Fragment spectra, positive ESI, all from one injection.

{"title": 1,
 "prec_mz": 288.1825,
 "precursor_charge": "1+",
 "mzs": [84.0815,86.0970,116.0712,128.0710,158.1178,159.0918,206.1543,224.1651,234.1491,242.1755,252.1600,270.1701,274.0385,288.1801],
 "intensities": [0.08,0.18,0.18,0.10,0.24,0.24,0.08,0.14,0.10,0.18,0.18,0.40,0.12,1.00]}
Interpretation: Fragments with one fitting formula: 159.0918 C10H11N2+, 158.1178 C8H16NO2+, 128.0710 C6H10NO2+, 116.0712 C5H10NO2+, 86.0970 C5H12N+, 84.0815 C5H10N+. Formula: undetermined. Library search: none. Observed at 197 s.

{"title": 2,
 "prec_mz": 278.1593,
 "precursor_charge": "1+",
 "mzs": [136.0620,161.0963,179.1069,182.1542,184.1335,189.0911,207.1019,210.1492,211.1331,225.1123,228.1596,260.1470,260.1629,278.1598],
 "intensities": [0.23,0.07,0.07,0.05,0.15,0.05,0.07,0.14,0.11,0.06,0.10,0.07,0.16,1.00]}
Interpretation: Best ion formula, uncertain: C12H24NO6+. This spectrum alone may not be enough to confirm it. Observed at 198 s.

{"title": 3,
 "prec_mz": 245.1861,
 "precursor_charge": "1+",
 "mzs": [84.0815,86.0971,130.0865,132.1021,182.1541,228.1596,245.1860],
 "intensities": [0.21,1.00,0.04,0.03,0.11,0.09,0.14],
 "ion": ["C5H10N+","C5H12N+","","","C11H20NO+ loss of CH5NO2","C12H22NO3+ loss of NH3","C12H25N2O3+ (precursor)"]}
Interpretation: [M+H]+ of C12H24N2O3; a weak lead is Leucylleucine, CC(C)CC(N)C(=O)NC(CC(C)C)C(=O)O or something close to it. Observed at 182 s.
Ranked candidates for C12H24N2O3 [M+H]+: Leucylleucine, CC(C)CC(N)C(=O)NC(CC(C)C)C(=O)O (0.12) | Isoleucylisoleucine, CCC(C)C(N)C(=O)NC(C(=O)O)C(C)CC (0.06) | H-Leu-Ile-OH, CCC(C)C(NC(=O)C(N)CC(C)C)C(=O)O (0.06) | H-Ile-Leu-OH, CCC(C)C(N)C(=O)NC(CC(C)C)C(=O)O (0.03) | other (0.73)

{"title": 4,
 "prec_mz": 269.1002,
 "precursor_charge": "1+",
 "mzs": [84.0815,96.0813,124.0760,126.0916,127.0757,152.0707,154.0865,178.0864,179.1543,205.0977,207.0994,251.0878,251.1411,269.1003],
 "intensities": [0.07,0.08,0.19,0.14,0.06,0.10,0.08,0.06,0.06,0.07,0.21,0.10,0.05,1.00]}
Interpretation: Fragments with one fitting formula: 127.0757 C7H11O2+, 126.0916 C7H12NO+, 124.0760 C7H10NO+, 96.0813 C6H10N+, 84.0815 C5H10N+. Formula: undetermined. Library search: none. Observed at 182 s.

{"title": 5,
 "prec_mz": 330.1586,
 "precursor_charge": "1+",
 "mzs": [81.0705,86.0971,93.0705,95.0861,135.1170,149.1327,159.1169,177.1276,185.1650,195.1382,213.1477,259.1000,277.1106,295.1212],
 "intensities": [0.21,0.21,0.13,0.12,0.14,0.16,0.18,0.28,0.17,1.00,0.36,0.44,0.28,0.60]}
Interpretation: Neutral losses: H2O + NH3 to 295.1212. Fragments with one fitting formula: 159.1169 C12H15+, 149.1327 C11H17+, 135.1170 C10H15+, 95.0861 C7H11+, 93.0705 C7H9+, 86.0971 C5H12N+, 81.0705 C6H9+. Formula: undetermined. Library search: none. Observed at 194 s.

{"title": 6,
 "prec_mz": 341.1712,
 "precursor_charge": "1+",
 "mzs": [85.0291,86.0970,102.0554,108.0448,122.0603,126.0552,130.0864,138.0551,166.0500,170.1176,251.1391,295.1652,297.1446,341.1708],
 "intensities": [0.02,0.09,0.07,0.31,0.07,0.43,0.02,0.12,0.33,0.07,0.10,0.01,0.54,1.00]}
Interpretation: Reads as metal adduct ion. Observed at 187 s.

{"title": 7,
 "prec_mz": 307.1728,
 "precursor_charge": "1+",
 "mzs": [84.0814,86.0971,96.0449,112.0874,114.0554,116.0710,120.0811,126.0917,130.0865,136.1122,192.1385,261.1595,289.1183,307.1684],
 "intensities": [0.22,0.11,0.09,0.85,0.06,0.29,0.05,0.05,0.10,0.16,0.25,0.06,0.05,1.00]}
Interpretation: Fragments with one fitting formula: 136.1122 C9H14N+, 130.0865 C6H12NO2+, 126.0917 C7H12NO+, 120.0811 C8H10N+, 116.0710 C5H10NO2+, 114.0554 C5H8NO2+, 96.0449 C5H6NO+, 86.0971 C5H12N+, 84.0814 C5H10N+. Formula: undetermined. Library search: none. Observed at 181 s.

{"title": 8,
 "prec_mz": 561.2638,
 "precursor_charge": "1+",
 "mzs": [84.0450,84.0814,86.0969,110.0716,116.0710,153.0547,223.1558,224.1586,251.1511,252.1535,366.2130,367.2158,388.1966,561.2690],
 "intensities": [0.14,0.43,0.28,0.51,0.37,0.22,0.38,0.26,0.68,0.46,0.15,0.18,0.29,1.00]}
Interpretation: Fragments with one fitting formula: 116.0710 C5H10NO2+, 110.0716 C5H8N3+, 86.0969 C5H12N+, 84.0814 C5H10N+, 84.0450 C4H6NO+. Formula candidates: C21H37N8O10+ 0.09. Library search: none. Observed at 187 s.

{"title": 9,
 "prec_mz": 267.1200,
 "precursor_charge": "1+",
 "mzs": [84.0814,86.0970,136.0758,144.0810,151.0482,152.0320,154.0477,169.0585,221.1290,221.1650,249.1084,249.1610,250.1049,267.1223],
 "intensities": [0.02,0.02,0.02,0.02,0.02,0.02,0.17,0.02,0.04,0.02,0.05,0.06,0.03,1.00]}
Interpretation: Fragments with one fitting formula: 144.0810 C10H10N+. Formula: undetermined. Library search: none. Observed at 191 s.

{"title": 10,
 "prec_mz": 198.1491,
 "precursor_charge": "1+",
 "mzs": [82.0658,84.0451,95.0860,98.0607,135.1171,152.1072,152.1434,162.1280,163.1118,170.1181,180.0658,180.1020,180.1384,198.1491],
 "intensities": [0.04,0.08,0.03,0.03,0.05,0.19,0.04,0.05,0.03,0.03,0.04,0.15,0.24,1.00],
 "ion": ["C5H8N+","C4H6NO+","C7H11+","C5H8NO+","C10H15+ loss of CH5NO2","C9H14NO+ loss of C2H6O","C10H18N+ loss of CH2O2","C11H16N+ loss of 2 H2O","C11H15O+ loss of H2O + NH3","C9H16NO2+ loss of C2H4","","","C11H18NO+ loss of H2O","C11H20NO2+ (precursor)"]}
Interpretation: Likely formula C11H19NO2 ([M+H]+, ion C11H20NO2+). Observed at 197 s.

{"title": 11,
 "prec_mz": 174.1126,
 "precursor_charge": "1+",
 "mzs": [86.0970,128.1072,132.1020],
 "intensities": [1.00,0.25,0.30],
 "ion": ["C5H12N+ loss of C3H4O3","C7H14NO+ loss of CH2O2","C6H14NO2+ loss of C2H2O"]}
Interpretation: [M+H]+ of C8H15NO3; a weak lead is N-acetyl-l-leucine, CC(=O)NC(CC(C)C)C(=O)O or something close to it. Class: Carboxylic acids and derivatives. Observed at 198 s.
Ranked candidates for C8H15NO3 [M+H]+: N-acetyl-l-leucine, CC(=O)NC(CC(C)C)C(=O)O (0.63) | N-Acetyl-allo-isoleucine, CCC(C)C(NC(C)=O)C(=O)O (0.06) | N-acetyl-d-norleucine, CCCCC(NC(C)=O)C(=O)O (0.06) | other (0.25)

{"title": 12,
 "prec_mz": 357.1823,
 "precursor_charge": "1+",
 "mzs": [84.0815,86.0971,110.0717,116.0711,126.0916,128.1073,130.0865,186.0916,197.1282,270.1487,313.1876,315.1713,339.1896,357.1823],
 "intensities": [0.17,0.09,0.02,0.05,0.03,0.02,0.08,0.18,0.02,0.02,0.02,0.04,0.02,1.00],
 "ion": ["C5H10N+","C5H12N+","","C5H10NO2+","C7H12NO+","C7H14NO+","C6H12NO2+","C12H12NO+","C10H17N2O2+","C17H20NO2+ loss of C3H5NO2","","C18H23N2O3+ loss of C2H2O","","C20H25N2O4+ (precursor)"]}
Interpretation: Likely formula C20H24N2O4 ([M+H]+, ion C20H25N2O4+). Observed at 180 s.

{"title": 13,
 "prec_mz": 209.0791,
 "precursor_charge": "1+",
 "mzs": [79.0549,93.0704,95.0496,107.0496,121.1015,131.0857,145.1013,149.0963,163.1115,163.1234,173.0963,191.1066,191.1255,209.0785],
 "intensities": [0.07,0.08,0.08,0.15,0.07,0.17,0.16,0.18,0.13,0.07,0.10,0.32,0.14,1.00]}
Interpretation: Fragments with one fitting formula: 131.0857 C10H11+, 95.0496 C6H7O+, 93.0704 C7H9+, 79.0549 C6H7+. Formula: undetermined. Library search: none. Observed at 187 s.

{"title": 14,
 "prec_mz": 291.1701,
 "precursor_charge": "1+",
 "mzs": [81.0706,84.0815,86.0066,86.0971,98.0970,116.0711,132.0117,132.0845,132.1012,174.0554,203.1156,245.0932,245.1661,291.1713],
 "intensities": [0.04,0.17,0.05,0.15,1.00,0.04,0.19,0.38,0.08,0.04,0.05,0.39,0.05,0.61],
 "ion": ["","C5H10N+","","C5H12N+","C6H12N+","","","","C6H14NO2+","C10H8NO2+","","","C15H21N2O+ loss of CH2O2","C16H23N2O3+ (precursor)"]}
Interpretation: Likely formula C16H22N2O3 ([M+H]+, ion C16H23N2O3+). This scan alone may not settle the call. Observed at 193 s.

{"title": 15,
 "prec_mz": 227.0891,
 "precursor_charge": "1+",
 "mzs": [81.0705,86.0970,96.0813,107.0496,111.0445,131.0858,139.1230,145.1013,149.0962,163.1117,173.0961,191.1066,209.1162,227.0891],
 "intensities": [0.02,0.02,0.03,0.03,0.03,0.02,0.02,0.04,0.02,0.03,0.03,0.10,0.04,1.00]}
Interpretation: Fragments with one fitting formula: 96.0813 C6H10N+, 81.0705 C6H9+. Formula: undetermined. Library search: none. Observed at 188 s.

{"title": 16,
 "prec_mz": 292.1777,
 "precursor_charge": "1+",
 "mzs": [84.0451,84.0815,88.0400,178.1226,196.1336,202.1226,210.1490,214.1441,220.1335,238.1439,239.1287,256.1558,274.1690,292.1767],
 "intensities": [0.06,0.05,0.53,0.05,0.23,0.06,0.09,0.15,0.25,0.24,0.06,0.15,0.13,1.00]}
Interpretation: Likely formula C13H26N2O3S ([M+H]+, ion C13H27N2O3S+). What was isolated is the M+1 isotope of that ion. Observed at 186 s.

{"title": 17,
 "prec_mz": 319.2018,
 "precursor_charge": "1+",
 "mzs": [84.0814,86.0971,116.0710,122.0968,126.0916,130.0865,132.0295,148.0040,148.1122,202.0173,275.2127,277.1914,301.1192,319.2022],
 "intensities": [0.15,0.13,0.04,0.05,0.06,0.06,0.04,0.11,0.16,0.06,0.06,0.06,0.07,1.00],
 "ion": ["C5H10N+","C5H12N+","C5H10NO2+","C8H12N+","C7H12NO+","C6H12NO2+","","","C10H14N+","","C17H27N2O+ loss of CO2","C16H25N2O2+ loss of C2H2O","","C18H27N2O3+ (precursor)"]}
Interpretation: Likely formula C18H26N2O3 ([M+H]+, ion C18H27N2O3+). Observed at 193 s.

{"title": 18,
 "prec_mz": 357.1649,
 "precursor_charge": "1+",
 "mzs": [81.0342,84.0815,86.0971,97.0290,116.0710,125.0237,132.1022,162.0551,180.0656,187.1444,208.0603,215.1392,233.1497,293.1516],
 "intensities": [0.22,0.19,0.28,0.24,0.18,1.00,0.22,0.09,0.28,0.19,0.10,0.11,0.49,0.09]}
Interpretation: Formula candidates: C16H25N2O7+ 0.73. The first would be C16H24N2O7 as [M+H]+. If C16H25N2O7+: fragment formulas: 293.1516 C15H21N2O4+, 233.1497 C10H21N2O4+, 215.1392 C10H19N2O3+, 208.0603 C10H10NO4+, 187.1444 C9H19N2O2+, 180.0656 C9H10NO3+, 162.0551 C9H8NO2+, 132.1022 C6H14NO2+, 125.0237 C6H5O3+, 116.0710 C5H10NO2+, 97.0290 C5H5O2+, 86.0971 C5H12N+, 84.0815 C5H10N+, 81.0342 C5H5O+. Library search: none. Observed at 187 s.

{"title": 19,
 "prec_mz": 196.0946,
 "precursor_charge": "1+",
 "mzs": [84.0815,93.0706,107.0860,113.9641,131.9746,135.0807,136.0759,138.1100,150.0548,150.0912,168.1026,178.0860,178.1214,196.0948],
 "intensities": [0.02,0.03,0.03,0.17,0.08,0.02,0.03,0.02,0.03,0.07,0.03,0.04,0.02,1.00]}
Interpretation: The ion is C8H15NNaO3+. Another ion of the same compound would help confirm this. Observed at 189 s.

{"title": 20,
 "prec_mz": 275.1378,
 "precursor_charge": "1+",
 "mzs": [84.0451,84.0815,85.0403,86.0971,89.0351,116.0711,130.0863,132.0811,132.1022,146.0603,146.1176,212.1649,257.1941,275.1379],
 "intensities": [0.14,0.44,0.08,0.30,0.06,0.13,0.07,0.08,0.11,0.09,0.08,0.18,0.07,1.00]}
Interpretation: Fragments with one fitting formula: 132.1022 C6H14NO2+, 132.0811 C9H10N+, 116.0711 C5H10NO2+, 86.0971 C5H12N+, 85.0403 C3H5N2O+, 84.0815 C5H10N+, 84.0451 C4H6NO+. Formula: undetermined. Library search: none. Observed at 199 s.

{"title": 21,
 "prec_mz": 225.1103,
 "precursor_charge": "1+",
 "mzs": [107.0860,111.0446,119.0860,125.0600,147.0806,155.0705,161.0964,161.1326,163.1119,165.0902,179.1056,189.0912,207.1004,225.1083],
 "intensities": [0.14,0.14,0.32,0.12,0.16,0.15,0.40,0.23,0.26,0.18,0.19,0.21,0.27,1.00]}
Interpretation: Neutral losses: H2O to 207.1004, CH2O2 to 179.1056, C2H4O2 to 165.0902. Formula: undetermined. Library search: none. Observed at 198 s.

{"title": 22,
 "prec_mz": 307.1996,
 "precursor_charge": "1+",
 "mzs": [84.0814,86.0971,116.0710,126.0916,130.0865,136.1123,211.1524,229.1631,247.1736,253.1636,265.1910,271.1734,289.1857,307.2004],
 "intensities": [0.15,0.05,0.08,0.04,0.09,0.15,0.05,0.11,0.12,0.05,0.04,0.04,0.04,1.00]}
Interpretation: Fragments with one fitting formula: 136.1123 C9H14N+, 130.0865 C6H12NO2+, 126.0916 C7H12NO+, 116.0710 C5H10NO2+, 86.0971 C5H12N+, 84.0814 C5H10N+. Formula: undetermined. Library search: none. Observed at 193 s.

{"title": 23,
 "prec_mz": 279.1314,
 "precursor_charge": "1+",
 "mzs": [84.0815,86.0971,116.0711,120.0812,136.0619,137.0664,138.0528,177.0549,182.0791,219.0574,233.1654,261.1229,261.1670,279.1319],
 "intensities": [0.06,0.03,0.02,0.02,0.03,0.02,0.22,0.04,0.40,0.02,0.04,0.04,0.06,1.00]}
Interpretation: Fragments with one fitting formula: 116.0711 C5H10NO2+, 86.0971 C5H12N+, 84.0815 C5H10N+. Formula: undetermined. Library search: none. Observed at 196 s.

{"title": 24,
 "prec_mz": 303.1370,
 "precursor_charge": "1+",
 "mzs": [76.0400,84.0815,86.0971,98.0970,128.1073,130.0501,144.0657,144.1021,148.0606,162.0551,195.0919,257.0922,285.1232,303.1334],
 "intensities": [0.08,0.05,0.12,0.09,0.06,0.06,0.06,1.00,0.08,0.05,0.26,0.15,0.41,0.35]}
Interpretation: Fragments with one fitting formula: 144.0657 C6H10NO3+, 130.0501 C5H8NO3+, 128.1073 C7H14NO+, 98.0970 C6H12N+, 86.0971 C5H12N+, 76.0400 C2H6NO2+. Formula: undetermined. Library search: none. Observed at 183 s.

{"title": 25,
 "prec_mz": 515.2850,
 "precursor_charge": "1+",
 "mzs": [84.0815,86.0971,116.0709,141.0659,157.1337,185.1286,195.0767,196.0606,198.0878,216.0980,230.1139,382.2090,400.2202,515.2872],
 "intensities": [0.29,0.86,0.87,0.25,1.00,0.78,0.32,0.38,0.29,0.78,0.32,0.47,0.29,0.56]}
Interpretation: Fragments with one fitting formula: 141.0659 C6H9N2O2+, 116.0709 C5H10NO2+, 86.0971 C5H12N+, 84.0815 C5H10N+. Formula candidates: C27H39N4O6+ 0.20; C25H40N4NaO6+ 0.09. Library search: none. Observed at 192 s.

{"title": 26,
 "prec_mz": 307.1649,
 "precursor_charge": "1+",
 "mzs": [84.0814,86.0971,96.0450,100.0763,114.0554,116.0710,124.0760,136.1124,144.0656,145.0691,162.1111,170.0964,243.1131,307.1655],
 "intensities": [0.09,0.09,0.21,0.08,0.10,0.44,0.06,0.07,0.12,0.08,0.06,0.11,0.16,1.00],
 "ion": ["C5H10N+","C5H12N+","C5H6NO+","C5H10NO+","C5H8NO2+","C5H10NO2+","C7H10NO+","C9H14N+","C6H10NO3+","","","C12H12N+","C14H15N2O2+ loss of C2H8O2","C16H23N2O4+ (precursor)"]}
Interpretation: Best ion formula, uncertain: C16H23N2O4+. This scan alone may not settle the call. Observed at 187 s.

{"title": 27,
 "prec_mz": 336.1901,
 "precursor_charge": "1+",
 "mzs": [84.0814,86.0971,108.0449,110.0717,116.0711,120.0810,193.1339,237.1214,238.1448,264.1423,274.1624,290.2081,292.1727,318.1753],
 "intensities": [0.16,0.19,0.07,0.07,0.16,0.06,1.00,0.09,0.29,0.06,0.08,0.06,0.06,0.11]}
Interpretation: Fragments with one fitting formula: 120.0810 C8H10N+, 116.0711 C5H10NO2+, 108.0449 C6H6NO+, 86.0971 C5H12N+, 84.0814 C5H10N+. Formula: undetermined. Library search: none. Observed at 199 s.

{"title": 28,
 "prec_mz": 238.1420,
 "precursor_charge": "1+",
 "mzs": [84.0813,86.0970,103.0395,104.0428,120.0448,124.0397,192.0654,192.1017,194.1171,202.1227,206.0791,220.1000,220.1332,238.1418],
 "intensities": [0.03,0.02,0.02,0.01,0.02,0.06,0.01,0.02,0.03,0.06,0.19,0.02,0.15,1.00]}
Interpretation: The ion is C11H21NNaO3+. Another ion of the same compound would help confirm this. Observed at 184 s.

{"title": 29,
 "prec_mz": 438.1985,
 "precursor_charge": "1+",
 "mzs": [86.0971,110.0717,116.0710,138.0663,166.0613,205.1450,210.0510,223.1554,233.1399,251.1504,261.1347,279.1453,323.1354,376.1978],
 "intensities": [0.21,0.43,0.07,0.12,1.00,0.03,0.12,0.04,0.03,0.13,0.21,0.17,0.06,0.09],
 "ion": ["C5H12N+","C5H8N3+","C5H10NO2+","C6H8N3O+","C7H8N3O2+","","C8H8N3O4+","","","","","","C14H19N4O5+","C18H26N5O4+ loss of CH2O3"]}
Interpretation: Likely formula C19H27N5O7 ([M+H]+, ion C19H28N5O7+). Observed at 192 s.

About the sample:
Organism or sample type: Mus musculus
Acquired on: Q Exactive
Study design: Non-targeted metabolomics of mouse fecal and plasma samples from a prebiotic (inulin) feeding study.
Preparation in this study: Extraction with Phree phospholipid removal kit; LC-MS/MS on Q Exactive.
Treatment: inulin prebiotic
Extract: Phree phospholipid removal kit
Material: feces
Data set: Plasma and Fecal Samples
MassIVE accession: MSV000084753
